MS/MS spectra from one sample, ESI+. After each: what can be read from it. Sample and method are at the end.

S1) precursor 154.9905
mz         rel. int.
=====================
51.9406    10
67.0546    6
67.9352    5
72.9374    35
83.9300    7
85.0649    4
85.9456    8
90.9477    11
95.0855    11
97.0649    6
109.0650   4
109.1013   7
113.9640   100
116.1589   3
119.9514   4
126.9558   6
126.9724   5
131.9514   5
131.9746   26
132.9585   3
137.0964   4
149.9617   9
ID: Reads as inorganic or metal-containing ion. Confidence 0.80. RT = 2.4 min

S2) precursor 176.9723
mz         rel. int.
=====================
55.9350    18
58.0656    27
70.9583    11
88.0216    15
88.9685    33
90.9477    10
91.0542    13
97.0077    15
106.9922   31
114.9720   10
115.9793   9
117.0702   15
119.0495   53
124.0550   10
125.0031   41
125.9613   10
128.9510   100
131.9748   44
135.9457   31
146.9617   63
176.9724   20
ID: Likely iron adduct ion: FeC3H7NO4+. Confidence 0.95. RT = 2.4 min

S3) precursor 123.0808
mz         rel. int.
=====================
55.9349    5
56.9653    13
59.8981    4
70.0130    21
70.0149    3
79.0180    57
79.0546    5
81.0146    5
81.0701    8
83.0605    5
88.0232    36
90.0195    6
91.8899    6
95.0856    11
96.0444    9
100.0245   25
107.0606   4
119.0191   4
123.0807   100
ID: C8H11O+; most likely C8H10O as [M+H]+. No structure assigned. RT = 2.4 min

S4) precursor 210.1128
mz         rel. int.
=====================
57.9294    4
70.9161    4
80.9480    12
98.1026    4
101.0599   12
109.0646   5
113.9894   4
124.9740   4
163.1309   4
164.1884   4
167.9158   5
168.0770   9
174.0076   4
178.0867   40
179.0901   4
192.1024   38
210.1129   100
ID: C11H16NO3+; most likely C11H15NO3 as [M+H]+. No structure assigned. Confidence 0.72. RT = 2.4 min.
Peak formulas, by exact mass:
- 210.1129 C11H16NO3+ precursor
- 192.1024 C11H14NO2+
- 178.0867 C10H12NO2+
- 109.0646 C7H9O+
- 101.0599 C5H9O2+

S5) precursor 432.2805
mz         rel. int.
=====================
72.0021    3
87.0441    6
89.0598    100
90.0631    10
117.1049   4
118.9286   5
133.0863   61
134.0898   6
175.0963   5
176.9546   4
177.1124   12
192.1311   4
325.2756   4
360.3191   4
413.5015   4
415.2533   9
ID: [M+NH4]+ of C18H38O10, probably Nonaethylene glycol, OCCOCCOCCOCCOCCOCCOCCOCCOCCO. Class: Organooxygen compounds. Confidence 0.85. RT = 2.5 min.
Peak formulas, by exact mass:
- 177.1124 C8H17O4+ (*CCOCCOCCOCCO)
- 175.0963 C8H15O4+
- 133.0863 C6H13O3+ (*CCOCCOCCO)
- 89.0598 C4H9O2+ (*CCOCCO)
- 87.0441 C4H7O2+
Possible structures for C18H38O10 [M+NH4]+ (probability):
- Nonaethylene glycol, OCCOCCOCCOCCOCCOCCOCCOCCOCCO 0.85
- something else 0.15

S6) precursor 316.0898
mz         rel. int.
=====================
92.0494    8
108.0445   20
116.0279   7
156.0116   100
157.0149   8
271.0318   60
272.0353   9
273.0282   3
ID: Precursor loses C2H7N to 271.0318. By mass alone: 108.0445 C6H6NO+, 92.0494 C6H6N+. Formula: undetermined. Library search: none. RT = 2.5 min

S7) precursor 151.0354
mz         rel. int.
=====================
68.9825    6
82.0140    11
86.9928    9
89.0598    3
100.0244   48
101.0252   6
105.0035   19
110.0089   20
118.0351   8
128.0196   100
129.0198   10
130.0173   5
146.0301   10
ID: Likely magnesium adduct ion: MgC5H7N2O2+. Confidence 0.79. RT = 2.5 min

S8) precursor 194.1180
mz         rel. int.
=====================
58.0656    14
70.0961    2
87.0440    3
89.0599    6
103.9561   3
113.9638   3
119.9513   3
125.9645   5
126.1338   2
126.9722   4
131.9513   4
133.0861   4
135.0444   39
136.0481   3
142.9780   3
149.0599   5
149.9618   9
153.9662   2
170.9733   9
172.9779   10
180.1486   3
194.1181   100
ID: C11H16NO2+; most likely C11H15NO2 as [M+H]+. No structure assigned. A better scan would help confirm this. Confidence 0.76. RT = 2.5 min.
Peak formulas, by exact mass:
- 194.1181 C11H16NO2+ precursor
- 149.0599 C9H9O2+
- 135.0444 C8H7O2+
- 87.0440 C4H7O2+
- 58.0656 C3H8N+

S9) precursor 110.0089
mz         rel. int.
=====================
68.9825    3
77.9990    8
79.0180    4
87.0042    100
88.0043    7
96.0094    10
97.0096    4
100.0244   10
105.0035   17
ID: Likely magnesium adduct ion: MgC3H4NO2+. Confidence 0.94. RT = 2.5 min

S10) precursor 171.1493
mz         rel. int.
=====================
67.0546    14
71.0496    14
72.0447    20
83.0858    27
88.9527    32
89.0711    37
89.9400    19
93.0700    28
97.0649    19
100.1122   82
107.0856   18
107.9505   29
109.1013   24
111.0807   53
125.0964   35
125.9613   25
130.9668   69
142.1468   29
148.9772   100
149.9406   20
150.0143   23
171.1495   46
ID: C9H19N2O+; most likely C9H18N2O as [M+H]+. No structure assigned. Confidence 0.81. RT = 2.6 min.
Peak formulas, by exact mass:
- 171.1495 C9H19N2O+ precursor
- 125.0964 C8H13O+
- 111.0807 C7H11O+
- 109.1013 C8H13+
- 107.0856 C8H11+
- 100.1122 C6H14N+
- 97.0649 C6H9O+
- 93.0700 C7H9+
- 89.0711 C3H9N2O+
- 83.0858 C6H11+
- 72.0447 C3H6NO+
- 71.0496 C4H7O+
- 67.0546 C5H7+

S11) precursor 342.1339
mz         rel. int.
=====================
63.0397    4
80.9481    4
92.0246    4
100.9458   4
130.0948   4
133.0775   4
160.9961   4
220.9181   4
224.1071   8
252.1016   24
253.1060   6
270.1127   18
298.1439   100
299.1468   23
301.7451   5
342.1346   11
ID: Precursor loses CO2 to 298.1439. Ranked ion formulas (unconfirmed): C19H20NO5+, score 0.62. If right, neutral C19H19NO5, [M+H]+. Under C19H20NO5+: fragments: 298.1439 C18H20NO3+, 270.1127 C16H16NO3+, 252.1016 C16H14NO2+, 224.1071 C15H14NO+. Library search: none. RT = 2.6 min

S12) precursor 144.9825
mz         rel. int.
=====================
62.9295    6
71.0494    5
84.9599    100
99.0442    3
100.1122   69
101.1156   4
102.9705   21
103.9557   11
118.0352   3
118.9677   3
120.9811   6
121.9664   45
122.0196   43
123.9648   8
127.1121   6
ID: Reads as inorganic or metal-containing ion. Confidence 0.80. RT = 2.6 min

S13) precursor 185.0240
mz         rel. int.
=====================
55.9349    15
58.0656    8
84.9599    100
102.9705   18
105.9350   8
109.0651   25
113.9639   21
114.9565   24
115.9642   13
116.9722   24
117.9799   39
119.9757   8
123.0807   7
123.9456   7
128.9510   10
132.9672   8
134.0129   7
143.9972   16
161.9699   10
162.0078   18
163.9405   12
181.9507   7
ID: Reads as inorganic or metal-containing ion. Confidence 0.80. RT = 2.6 min

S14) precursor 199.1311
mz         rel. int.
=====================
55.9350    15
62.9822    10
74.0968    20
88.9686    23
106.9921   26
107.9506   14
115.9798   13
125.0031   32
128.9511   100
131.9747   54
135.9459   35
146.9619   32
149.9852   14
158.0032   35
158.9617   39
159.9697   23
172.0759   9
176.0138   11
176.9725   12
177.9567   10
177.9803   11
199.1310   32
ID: Ion formula probably C14H16N+. What was isolated is the M+1 isotope of that ion. RT = 2.6 min

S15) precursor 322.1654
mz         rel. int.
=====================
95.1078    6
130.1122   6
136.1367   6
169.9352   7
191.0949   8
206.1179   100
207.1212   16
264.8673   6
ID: Ion formula probably C17H24NO5+. A better scan would help confirm this. Confidence 0.79. RT = 2.6 min.
Peak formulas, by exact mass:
- 206.1179 C12H16NO2+
Possible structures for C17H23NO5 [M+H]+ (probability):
- diethyl 2-acetamido-2-[(4-methylphenyl)methyl]propanedioate, CCOC(=O)C(Cc1ccc(C)cc1)(NC(C)=O)C(=O)OCC 0.10
- diethyl 2-acetamido-2-(2-phenylethyl)propanedioate, CCOC(=O)C(CCc1ccccc1)(NC(C)=O)C(=O)OCC 0.03
- something else 0.87

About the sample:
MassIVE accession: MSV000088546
